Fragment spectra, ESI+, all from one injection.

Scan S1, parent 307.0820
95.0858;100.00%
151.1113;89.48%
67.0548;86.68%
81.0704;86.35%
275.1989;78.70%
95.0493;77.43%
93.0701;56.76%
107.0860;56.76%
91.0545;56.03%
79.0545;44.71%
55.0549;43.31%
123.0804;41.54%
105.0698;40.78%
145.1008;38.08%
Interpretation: Candidate ion formulas, none certain: C15H15O7+ (90% of fragment height). Low-mass fragments fit 107.0860 C8H11+, 95.0858 C7H11+, 93.0701 C7H9+, 91.0545 C7H7+, 81.0704 C6H9+, 79.0545 C6H7+, 67.0548 C5H7+, 55.0549 C4H7+. Retention 5.2 min.

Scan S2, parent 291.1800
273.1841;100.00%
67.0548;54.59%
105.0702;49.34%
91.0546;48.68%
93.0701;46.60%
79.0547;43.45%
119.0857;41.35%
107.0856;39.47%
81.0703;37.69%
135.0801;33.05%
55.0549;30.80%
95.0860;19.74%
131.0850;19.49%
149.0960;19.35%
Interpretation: Best ion formula, uncertain: C14H27O6+. Estimated probability 0.58. Retention 5.1 min.
Assigned peaks: m/z 149.0960 C10H13O+ | m/z 135.0801 C9H11O+ | m/z 131.0850 C10H11+ | m/z 119.0857 C9H11+ | m/z 107.0856 C8H11+ | m/z 105.0702 C8H9+ | m/z 95.0860 C7H11+ | m/z 93.0701 C7H9+ | m/z 91.0546 C7H7+ | m/z 81.0703 C6H9+ | m/z 79.0547 C6H7+ | m/z 67.0548 C5H7+ | m/z 55.0549 C4H7+

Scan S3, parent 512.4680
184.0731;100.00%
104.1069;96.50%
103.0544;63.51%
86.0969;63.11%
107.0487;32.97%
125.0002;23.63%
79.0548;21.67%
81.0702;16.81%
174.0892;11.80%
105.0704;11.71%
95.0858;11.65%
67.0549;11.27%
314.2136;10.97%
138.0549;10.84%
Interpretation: Low-mass fragments fit 105.0704 C8H9+, 104.1069 C5H14NO+, 103.0544 C8H7+, 95.0858 C7H11+, 86.0969 C5H12N+, 81.0702 C6H9+, 79.0548 C6H7+, 67.0549 C5H7+. Retention 5.3 min.

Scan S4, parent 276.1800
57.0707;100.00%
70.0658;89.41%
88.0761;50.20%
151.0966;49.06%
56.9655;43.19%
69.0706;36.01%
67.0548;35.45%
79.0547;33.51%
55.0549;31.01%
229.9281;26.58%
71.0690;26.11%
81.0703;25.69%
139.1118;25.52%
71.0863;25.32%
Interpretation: Best ion formula, uncertain: C13H26NO5+. Estimated probability 0.53. Retention 5.2 min.
Assigned peaks: m/z 151.0966 C6H15O4+ | m/z 139.1118 C9H15O+ | m/z 81.0703 C6H9+ | m/z 79.0547 C6H7+ | m/z 71.0863 C5H11+ | m/z 69.0706 C5H9+ | m/z 67.0548 C5H7+ | m/z 57.0707 C4H9+ | m/z 55.0549 C4H7+

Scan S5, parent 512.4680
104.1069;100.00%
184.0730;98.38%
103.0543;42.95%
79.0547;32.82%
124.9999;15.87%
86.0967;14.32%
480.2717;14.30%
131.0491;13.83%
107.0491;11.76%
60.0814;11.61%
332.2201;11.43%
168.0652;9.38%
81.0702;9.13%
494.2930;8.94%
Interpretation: Low-mass fragments fit 104.1069 C5H14NO+, 103.0543 C8H7+, 86.0967 C5H12N+, 81.0702 C6H9+, 79.0547 C6H7+, 60.0814 C3H10N+. Retention 5.3 min.

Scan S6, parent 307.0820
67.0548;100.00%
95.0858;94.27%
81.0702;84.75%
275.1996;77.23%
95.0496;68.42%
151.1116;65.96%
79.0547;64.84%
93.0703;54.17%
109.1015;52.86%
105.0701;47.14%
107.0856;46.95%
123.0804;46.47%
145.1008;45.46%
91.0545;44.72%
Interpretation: Candidate ion formulas, none certain: C15H15O7+ (86% of fragment height). Low-mass fragments fit 109.1015 C8H13+, 107.0856 C8H11+, 105.0701 C8H9+, 95.0858 C7H11+, 93.0703 C7H9+, 91.0545 C7H7+, 81.0702 C6H9+, 79.0547 C6H7+, 67.0548 C5H7+. Retention 5.1 min.

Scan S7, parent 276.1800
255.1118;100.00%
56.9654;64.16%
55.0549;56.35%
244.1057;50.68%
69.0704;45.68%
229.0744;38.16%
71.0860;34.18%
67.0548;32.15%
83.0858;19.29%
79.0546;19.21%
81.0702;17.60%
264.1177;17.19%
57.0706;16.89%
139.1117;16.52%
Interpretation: Composition C13H26NO5+; not identified further. This scan alone may not settle the call. Estimated probability 0.96. Retention 5.2 min.
Assigned peaks: m/z 139.1117 C9H15O+ | m/z 83.0858 C6H11+ | m/z 81.0702 C6H9+ | m/z 79.0546 C6H7+ | m/z 71.0860 C5H11+ | m/z 69.0704 C5H9+ | m/z 67.0548 C5H7+ | m/z 57.0706 C4H9+ | m/z 55.0549 C4H7+

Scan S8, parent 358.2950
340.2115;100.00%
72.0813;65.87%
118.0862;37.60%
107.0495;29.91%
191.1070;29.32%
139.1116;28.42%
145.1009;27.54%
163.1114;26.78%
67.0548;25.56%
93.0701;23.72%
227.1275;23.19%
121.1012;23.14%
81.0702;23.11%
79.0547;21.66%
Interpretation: Composition C20H40NO4+; not identified further. This scan alone may not settle the call. Estimated probability 0.90. Retention 5.2 min.
Assigned peaks: m/z 191.1070 C12H15O2+ | m/z 163.1114 C11H15O+ | m/z 145.1009 C11H13+ | m/z 139.1116 C9H15O+ | m/z 121.1012 C9H13+ | m/z 118.0862 C5H12NO2+ | m/z 107.0495 C7H7O+ | m/z 93.0701 C7H9+ | m/z 81.0702 C6H9+ | m/z 79.0547 C6H7+ | m/z 72.0813 C4H10N+ | m/z 67.0548 C5H7+

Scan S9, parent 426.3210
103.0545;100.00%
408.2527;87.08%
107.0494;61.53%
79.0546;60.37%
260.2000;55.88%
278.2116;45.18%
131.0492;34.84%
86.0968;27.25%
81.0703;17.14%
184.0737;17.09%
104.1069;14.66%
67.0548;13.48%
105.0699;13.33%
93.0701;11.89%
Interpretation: Composition C24H44NO5+; not identified further. Class: Steroids and steroid derivatives. This scan alone may not settle the call. Estimated probability 0.93. Retention 5.2 min.
Assigned peaks: m/z 278.2116 C17H28NO2+ | m/z 131.0492 C9H7O+ | m/z 107.0494 C7H7O+ | m/z 105.0699 C8H9+ | m/z 103.0545 C8H7+ | m/z 93.0701 C7H9+ | m/z 81.0703 C6H9+ | m/z 79.0546 C6H7+ | m/z 67.0548 C5H7+

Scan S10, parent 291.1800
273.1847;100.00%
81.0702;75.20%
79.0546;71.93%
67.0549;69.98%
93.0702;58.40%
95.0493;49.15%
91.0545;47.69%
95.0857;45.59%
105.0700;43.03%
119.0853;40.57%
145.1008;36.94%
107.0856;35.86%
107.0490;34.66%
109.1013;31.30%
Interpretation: Best ion formula, uncertain: C14H27O6+. Estimated probability 0.58. Retention 5.1 min.
Assigned peaks: m/z 145.1008 C11H13+ | m/z 119.0853 C9H11+ | m/z 109.1013 C8H13+ | m/z 107.0856 C8H11+ | m/z 107.0490 C7H7O+ | m/z 105.0700 C8H9+ | m/z 95.0857 C7H11+ | m/z 95.0493 C6H7O+ | m/z 93.0702 C7H9+ | m/z 91.0545 C7H7+ | m/z 81.0702 C6H9+ | m/z 79.0546 C6H7+ | m/z 67.0549 C5H7+

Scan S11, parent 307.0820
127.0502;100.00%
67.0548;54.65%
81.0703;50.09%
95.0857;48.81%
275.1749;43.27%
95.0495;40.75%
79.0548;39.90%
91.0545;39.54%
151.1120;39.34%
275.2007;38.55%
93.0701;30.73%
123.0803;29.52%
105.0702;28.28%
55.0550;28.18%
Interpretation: Best ion formula, uncertain: C15H15O7+. This spectrum alone may not be enough to confirm it. Estimated probability 0.56. Retention 5.2 min.
Assigned peaks: m/z 123.0803 C8H11O+ | m/z 105.0702 C8H9+ | m/z 95.0857 C7H11+ | m/z 95.0495 C6H7O+ | m/z 93.0701 C7H9+ | m/z 91.0545 C7H7+ | m/z 81.0703 C6H9+ | m/z 79.0548 C6H7+ | m/z 67.0548 C5H7+ | m/z 55.0550 C4H7+

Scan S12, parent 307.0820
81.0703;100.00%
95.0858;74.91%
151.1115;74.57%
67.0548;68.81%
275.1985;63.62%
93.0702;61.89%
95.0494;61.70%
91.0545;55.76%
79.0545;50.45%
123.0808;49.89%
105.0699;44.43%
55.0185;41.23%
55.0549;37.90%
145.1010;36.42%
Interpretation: Candidate ion formulas, none certain: C15H15O7+ (86% of fragment height). Low-mass fragments fit 95.0858 C7H11+, 93.0702 C7H9+, 91.0545 C7H7+, 81.0703 C6H9+, 79.0545 C6H7+, 67.0548 C5H7+, 55.0549 C4H7+, 55.0185 C3H3O+. Retention 5.2 min.

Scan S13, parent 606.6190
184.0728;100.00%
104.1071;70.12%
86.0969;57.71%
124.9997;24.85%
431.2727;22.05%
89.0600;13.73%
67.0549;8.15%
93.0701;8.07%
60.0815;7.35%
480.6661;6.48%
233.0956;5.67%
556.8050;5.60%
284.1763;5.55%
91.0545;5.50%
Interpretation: Low-mass fragments fit 104.1071 C5H14NO+, 93.0701 C7H9+, 91.0545 C7H7+, 89.0600 C4H9O2+, 86.0969 C5H12N+, 67.0549 C5H7+, 60.0815 C3H10N+. Retention 5.2 min.

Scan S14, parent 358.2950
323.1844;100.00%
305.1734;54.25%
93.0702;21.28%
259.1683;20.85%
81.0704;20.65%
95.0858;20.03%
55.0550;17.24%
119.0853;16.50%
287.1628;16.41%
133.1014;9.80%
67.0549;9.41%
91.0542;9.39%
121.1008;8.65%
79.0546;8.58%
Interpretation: Best ion formula, uncertain: C20H40NO4+. This scan alone may not settle the call. Much of the strong signal is not assigned to this ion. Retention 5.1 min.

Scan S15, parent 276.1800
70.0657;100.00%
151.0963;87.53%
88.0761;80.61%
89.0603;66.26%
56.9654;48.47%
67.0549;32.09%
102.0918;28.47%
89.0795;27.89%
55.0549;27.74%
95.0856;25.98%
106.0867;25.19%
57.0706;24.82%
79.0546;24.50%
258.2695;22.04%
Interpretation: Best ion formula, uncertain: C13H26NO5+. Estimated probability 0.53. Retention 5.3 min.
Assigned peaks: m/z 151.0963 C6H15O4+ | m/z 95.0856 C7H11+ | m/z 89.0603 C4H9O2+ | m/z 79.0546 C6H7+ | m/z 67.0549 C5H7+ | m/z 57.0706 C4H9+ | m/z 55.0549 C4H7+

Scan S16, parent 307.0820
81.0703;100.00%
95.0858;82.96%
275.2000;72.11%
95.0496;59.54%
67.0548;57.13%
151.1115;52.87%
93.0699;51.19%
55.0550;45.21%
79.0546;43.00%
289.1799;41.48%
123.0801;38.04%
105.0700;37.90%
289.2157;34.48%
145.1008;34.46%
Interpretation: Low-mass fragments fit 105.0700 C8H9+, 95.0858 C7H11+, 93.0699 C7H9+, 81.0703 C6H9+, 79.0546 C6H7+, 67.0548 C5H7+, 55.0550 C4H7+. Retention 5.1 min.

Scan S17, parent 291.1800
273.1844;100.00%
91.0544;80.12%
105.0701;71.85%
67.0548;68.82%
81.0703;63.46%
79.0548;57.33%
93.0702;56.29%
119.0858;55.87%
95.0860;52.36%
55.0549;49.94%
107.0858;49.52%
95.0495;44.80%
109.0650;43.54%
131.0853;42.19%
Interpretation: Best ion formula, uncertain: C14H27O6+. Estimated probability 0.58. Retention 5.1 min.
Assigned peaks: m/z 131.0853 C10H11+ | m/z 119.0858 C9H11+ | m/z 109.0650 C7H9O+ | m/z 107.0858 C8H11+ | m/z 105.0701 C8H9+ | m/z 95.0860 C7H11+ | m/z 95.0495 C6H7O+ | m/z 93.0702 C7H9+ | m/z 91.0544 C7H7+ | m/z 81.0703 C6H9+ | m/z 79.0548 C6H7+ | m/z 67.0548 C5H7+ | m/z 55.0549 C4H7+

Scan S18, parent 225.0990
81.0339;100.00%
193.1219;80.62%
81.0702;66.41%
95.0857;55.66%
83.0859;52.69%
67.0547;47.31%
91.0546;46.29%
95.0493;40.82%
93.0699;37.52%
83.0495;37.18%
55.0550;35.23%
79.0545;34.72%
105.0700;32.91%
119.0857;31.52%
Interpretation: Low-mass fragments fit 119.0857 C9H11+, 105.0700 C8H9+, 95.0857 C7H11+, 91.0546 C7H7+, 83.0859 C6H11+, 81.0702 C6H9+, 79.0545 C6H7+, 67.0547 C5H7+, 55.0550 C4H7+. Retention 5.1 min.

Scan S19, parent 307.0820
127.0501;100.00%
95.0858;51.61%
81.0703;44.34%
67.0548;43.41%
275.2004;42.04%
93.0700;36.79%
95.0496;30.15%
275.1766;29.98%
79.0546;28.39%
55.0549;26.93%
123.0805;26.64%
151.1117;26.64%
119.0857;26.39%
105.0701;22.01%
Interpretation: Low-mass fragments fit 119.0857 C9H11+, 105.0701 C8H9+, 95.0858 C7H11+, 93.0700 C7H9+, 81.0703 C6H9+, 79.0546 C6H7+, 67.0548 C5H7+, 55.0549 C4H7+. Retention 5.2 min.

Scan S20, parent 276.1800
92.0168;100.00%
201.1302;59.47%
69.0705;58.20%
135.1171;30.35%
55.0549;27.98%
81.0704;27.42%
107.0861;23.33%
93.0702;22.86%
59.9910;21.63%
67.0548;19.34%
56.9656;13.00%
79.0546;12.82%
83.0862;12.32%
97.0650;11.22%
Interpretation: Best ion formula, uncertain: C13H26NO5+. Estimated probability 0.58. Retention 5.1 min.
Assigned peaks: m/z 135.1171 C10H15+ | m/z 107.0861 C8H11+ | m/z 97.0650 C6H9O+ | m/z 93.0702 C7H9+ | m/z 83.0862 C6H11+ | m/z 81.0704 C6H9+ | m/z 79.0546 C6H7+ | m/z 69.0705 C5H9+ | m/z 67.0548 C5H7+ | m/z 55.0549 C4H7+

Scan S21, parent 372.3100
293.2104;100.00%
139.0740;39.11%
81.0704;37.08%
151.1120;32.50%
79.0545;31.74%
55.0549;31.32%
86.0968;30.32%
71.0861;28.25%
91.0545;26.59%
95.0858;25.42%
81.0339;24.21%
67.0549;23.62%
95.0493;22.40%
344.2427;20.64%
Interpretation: Composition C21H42NO4+; not identified further. This scan alone may not settle the call. Estimated probability 0.92. Retention 5.2 min.
Assigned peaks: m/z 151.1120 C10H15O+ | m/z 95.0858 C7H11+ | m/z 95.0493 C6H7O+ | m/z 91.0545 C7H7+ | m/z 81.0704 C6H9+ | m/z 81.0339 C5H5O+ | m/z 79.0545 C6H7+ | m/z 71.0861 C5H11+ | m/z 67.0549 C5H7+ | m/z 55.0549 C4H7+

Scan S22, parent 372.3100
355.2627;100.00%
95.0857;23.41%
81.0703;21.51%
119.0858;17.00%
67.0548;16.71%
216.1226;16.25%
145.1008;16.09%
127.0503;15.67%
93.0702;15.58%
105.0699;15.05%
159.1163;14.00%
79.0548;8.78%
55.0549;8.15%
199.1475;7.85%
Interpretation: Composition C21H42NO4+; not identified further. This scan alone may not settle the call. Estimated probability 0.98. Retention 5.1 min.
Possible structures for C21H38O4 [M+NH4]+ (probability): Rioprostil, CCCCC(C)(O)CC=CC1C(O)CC(=O)C1CCCCCCCO 11% | not listed 89%
Assigned peaks: m/z 216.1226 C10H18NO4+ | m/z 199.1475 C15H19+ | m/z 159.1163 C12H15+ | m/z 145.1008 C11H13+ | m/z 119.0858 C9H11+ | m/z 105.0699 C8H9+ | m/z 95.0857 C7H11+ | m/z 93.0702 C7H9+ | m/z 81.0703 C6H9+ | m/z 79.0548 C6H7+ | m/z 67.0548 C5H7+ | m/z 55.0549 C4H7+

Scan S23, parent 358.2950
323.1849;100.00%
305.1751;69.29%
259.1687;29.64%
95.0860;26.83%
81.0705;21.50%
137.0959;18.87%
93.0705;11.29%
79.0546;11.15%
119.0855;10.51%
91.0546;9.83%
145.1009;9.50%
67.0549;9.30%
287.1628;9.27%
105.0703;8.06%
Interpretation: Best ion formula, uncertain: C20H40NO4+. This scan alone may not settle the call. Much of the strong signal is not assigned to this ion. Retention 5.1 min.

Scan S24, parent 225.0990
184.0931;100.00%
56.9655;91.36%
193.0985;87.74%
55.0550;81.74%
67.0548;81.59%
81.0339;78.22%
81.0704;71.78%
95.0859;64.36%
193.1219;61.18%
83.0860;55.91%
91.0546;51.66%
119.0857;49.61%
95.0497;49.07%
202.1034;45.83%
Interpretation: Low-mass fragments fit 119.0857 C9H11+, 95.0859 C7H11+, 91.0546 C7H7+, 83.0860 C6H11+, 81.0704 C6H9+, 67.0548 C5H7+, 55.0550 C4H7+. Retention 5.2 min.

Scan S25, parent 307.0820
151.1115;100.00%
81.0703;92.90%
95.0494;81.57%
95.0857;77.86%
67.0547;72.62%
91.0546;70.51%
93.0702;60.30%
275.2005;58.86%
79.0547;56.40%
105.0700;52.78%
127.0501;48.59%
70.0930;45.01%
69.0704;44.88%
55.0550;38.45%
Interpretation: Candidate ion formulas, none certain: C15H15O7+ (86% of fragment height). Assuming C15H15O7+: peaks explained: 105.0700 C8H9+, 95.0857 C7H11+, 95.0494 C6H7O+, 93.0702 C7H9+, 91.0546 C7H7+, 81.0703 C6H9+, 79.0547 C6H7+, 69.0704 C5H9+, 67.0547 C5H7+, 55.0550 C4H7+. Retention 5.2 min.

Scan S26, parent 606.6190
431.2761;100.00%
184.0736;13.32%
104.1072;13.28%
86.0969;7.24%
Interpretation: Low-mass fragments fit 104.1072 C5H14NO+, 86.0969 C5H12N+. Retention 5.1 min.

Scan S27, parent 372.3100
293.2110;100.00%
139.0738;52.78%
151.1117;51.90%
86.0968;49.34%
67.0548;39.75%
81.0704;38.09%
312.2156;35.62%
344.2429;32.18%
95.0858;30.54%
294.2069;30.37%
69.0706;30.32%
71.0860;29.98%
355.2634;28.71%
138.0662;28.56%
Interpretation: Composition C21H42NO4+; not identified further. This scan alone may not settle the call. Estimated probability 0.98. Retention 5.2 min.
Assigned peaks: m/z 151.1117 C10H15O+ | m/z 95.0858 C7H11+ | m/z 81.0704 C6H9+ | m/z 71.0860 C5H11+ | m/z 69.0706 C5H9+ | m/z 67.0548 C5H7+

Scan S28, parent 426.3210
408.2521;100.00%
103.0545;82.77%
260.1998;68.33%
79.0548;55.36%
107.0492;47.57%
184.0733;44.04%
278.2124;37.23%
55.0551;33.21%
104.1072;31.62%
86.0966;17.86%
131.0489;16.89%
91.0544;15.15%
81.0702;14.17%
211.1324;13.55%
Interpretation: Low-mass fragments fit 104.1072 C5H14NO+, 103.0545 C8H7+, 91.0544 C7H7+, 86.0966 C5H12N+, 81.0702 C6H9+, 79.0548 C6H7+, 55.0551 C4H7+. Retention 5.2 min.

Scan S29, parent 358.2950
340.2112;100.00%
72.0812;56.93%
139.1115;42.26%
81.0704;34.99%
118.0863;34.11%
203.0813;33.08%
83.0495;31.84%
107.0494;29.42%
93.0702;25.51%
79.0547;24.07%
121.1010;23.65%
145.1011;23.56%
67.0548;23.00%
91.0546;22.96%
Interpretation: Composition C20H40NO4+; not identified further. This scan alone may not settle the call. Estimated probability 0.91. Retention 5.2 min.
Assigned peaks: m/z 145.1011 C11H13+ | m/z 139.1115 C9H15O+ | m/z 121.1010 C9H13+ | m/z 118.0863 C5H12NO2+ | m/z 107.0494 C7H7O+ | m/z 93.0702 C7H9+ | m/z 91.0546 C7H7+ | m/z 83.0495 C5H7O+ | m/z 81.0704 C6H9+ | m/z 79.0547 C6H7+ | m/z 72.0812 C4H10N+ | m/z 67.0548 C5H7+

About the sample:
Sample origin: Papio
Mass spectrometer: Q Exactive
Preparation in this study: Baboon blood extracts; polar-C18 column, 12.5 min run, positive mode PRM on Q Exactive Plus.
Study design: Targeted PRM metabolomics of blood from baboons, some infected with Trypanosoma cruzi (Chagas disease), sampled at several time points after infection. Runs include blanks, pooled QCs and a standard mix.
Material: blood
Method: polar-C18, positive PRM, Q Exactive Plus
Title: Massive UTEP BB Pos PRM 04192019
